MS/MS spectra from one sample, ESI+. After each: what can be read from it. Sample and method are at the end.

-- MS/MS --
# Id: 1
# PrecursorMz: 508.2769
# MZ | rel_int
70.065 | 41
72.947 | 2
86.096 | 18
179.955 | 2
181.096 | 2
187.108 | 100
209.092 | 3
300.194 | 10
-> By mass alone: 86.096 C5H12N+, 70.065 C4H8N+. No formula scored well. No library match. Elutes at 233 s.

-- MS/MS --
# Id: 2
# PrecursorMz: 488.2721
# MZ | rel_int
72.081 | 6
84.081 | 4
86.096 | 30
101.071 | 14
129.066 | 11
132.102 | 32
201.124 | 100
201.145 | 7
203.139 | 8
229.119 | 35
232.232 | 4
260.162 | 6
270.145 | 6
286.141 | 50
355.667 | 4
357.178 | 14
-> Best ion formula, uncertain: C21H38N5O8+. This spectrum alone may not be enough to confirm it. Confidence 0.60. Elutes at 244 s.
Peak assignments: 286.141 C14H22O6+•; 270.145 C12H20N3O4+; 229.119 C10H17N2O4+; 203.139 C9H19N2O3+; 201.124 C9H17N2O3+; 132.102 C6H14NO2+; 129.066 C5H9N2O2+; 101.071 C4H9N2O+; 86.096 C5H12N+; 72.081 C4H10N+

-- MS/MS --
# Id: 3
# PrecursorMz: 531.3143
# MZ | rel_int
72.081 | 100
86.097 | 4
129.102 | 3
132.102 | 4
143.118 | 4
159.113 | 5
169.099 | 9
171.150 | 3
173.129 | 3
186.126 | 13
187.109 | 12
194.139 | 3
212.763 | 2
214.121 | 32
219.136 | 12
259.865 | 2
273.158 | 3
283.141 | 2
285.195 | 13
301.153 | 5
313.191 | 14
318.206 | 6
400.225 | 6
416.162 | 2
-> By mass alone: 159.113 C7H15N2O2+, 72.081 C4H10N+. No formula scored well. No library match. Elutes at 244 s.

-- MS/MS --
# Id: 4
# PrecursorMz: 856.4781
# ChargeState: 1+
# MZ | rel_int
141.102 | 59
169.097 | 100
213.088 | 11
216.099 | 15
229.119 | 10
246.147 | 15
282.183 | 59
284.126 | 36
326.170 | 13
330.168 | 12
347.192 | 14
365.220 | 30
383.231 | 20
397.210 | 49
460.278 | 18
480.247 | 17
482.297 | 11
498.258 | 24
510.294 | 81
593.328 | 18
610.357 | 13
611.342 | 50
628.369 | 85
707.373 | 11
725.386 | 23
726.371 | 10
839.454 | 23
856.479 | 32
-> By mass alone: 169.097 C8H13N2O2+, 141.102 C7H13N2O+. No formula scored well. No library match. Elutes at 279 s.

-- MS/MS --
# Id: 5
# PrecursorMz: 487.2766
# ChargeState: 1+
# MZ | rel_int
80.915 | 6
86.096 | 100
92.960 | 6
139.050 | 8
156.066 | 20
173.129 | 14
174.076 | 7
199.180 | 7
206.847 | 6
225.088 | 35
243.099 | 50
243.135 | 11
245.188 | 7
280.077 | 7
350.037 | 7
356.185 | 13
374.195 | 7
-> By mass alone: 173.129 C8H17N2O2+, 156.066 C7H10NO3+, 139.050 C6H7N2O2+, 86.096 C5H12N+. No formula scored well. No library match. Elutes at 289 s.

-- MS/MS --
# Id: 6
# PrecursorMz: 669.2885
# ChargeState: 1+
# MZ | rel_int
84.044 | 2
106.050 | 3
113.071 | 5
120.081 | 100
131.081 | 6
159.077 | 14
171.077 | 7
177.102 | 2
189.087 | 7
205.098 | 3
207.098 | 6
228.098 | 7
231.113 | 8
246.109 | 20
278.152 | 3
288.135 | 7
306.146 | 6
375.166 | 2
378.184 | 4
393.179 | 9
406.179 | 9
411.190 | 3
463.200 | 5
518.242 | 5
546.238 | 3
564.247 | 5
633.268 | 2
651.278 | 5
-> By mass alone: 171.077 C7H11N2O3+, 159.077 C6H11N2O3+, 131.081 C5H11N2O2+, 120.081 C8H10N+, 113.071 C5H9N2O+. Ranked ion formulas (unconfirmed): C32H41N6O10+ (100% of fragment height). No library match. Elutes at 303 s.

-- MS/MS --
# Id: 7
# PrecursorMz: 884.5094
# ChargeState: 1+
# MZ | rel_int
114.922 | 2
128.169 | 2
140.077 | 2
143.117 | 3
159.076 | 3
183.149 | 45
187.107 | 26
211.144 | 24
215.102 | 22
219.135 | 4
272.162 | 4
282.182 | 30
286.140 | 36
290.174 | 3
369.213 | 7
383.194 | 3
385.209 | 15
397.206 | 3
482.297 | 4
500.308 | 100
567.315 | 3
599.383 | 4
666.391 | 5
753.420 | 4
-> Best ion formula, uncertain: C40H70N9O13+. Confidence 0.61. Elutes at 313 s.
Peak assignments: 282.182 C14H24N3O3+; 215.102 C9H15N2O4+; 211.144 C11H19N2O2+; 187.107 C8H15N2O3+; 183.149 C10H19N2O+
Structure candidates for C40H69N9O13 [M+H]+, most likely first: CC(C)CC(NC(=O)CNC(=O)C(CC(C)C)NC(=O)C(CO)NC(=O)C(CC(C)C)NC(=O)C1CCCN1C(=O)C(C)NC(=O)C(NC(=O)C(N)CC(=O)O)C(C)C)C(=O)O, p=24%; other, p=76%

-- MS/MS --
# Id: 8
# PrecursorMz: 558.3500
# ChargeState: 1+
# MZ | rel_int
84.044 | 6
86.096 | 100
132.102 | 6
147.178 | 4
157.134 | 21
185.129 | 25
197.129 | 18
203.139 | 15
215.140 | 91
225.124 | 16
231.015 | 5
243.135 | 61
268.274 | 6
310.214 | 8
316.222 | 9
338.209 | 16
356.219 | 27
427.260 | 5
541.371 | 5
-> Best ion formula, uncertain: C26H48N5O8+. Confidence 0.79. Elutes at 314 s.
Peak assignments: 427.260 C25H35N2O4+ (CH13N3O4 lost); 338.209 C19H30O5+•; 316.222 C15H30N3O4+; 268.274 C16H34N3+; 225.124 C11H17N2O3+; 215.140 C10H19N2O3+; 203.139 C9H19N2O3+; 197.129 C10H17N2O2+; 185.129 C9H17N2O2+; 157.134 C8H17N2O+; 132.102 C6H14NO2+; 86.096 C5H12N+; 84.044 C4H6NO+

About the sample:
Source: Burkholderia
Acquired on: Orbitrap ID-X
Preparation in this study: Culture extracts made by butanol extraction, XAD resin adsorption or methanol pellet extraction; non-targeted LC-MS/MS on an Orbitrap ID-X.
Method: Orbitrap ID-X LC-MS/MS
Extract: methanol pellet extraction
Study: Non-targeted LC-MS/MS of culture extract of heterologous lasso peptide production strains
